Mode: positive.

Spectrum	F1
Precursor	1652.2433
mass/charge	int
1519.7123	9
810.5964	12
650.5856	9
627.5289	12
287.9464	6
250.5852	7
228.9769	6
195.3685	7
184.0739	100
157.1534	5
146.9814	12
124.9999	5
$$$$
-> Tentative composition C94H177N2O16P2+. RT = 781 s Energy setting: 27.5.
Annotated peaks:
- 184.0739 C5H15NO4P+

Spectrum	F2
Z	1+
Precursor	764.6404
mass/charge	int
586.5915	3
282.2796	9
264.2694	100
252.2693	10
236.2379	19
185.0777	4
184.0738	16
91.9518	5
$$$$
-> Probably HexCer 40:2;O2, C46H87NO8, as [M+H-H2O]+. RT = 796 s Energy setting: 27.5.
Annotated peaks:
- 282.2796 C18H36NO+
- 264.2694 C18H34N+
- 252.2693 C17H34N+
- 236.2379 C16H30N+

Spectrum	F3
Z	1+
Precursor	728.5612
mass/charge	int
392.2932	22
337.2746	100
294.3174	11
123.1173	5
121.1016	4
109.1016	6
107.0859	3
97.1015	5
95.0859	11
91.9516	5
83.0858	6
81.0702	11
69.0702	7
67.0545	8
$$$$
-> C41H79NO7P+; most likely C41H78NO7P as [M+H]+. No structure assigned. Likely class: Glycerophospholipids. This scan alone may not settle the call. RT = 773 s Energy setting: 27.5.
Annotated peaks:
- 337.2746 C21H37O3+
- 294.3174 C20H40N+
- 123.1173 C9H15+
- 121.1016 C9H13+
- 109.1016 C8H13+
- 97.1015 C7H13+
- 95.0859 C7H11+
- 83.0858 C6H11+
- 81.0702 C6H9+
- 69.0702 C5H9+
- 67.0545 C5H7+

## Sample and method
Organism or sample type: Mus musculus
MS platform: Thermo Q Exactive Orbitrap
Sample metadata: treatment: dimethyl fumarate; medium: linoleic acid-enriched diet; material: blood plasma; chromatography: Reversed phase; Thermo Acclaim C30 (150 x 2.1mm,3um); sample source: Plasma; diet: LA
Title: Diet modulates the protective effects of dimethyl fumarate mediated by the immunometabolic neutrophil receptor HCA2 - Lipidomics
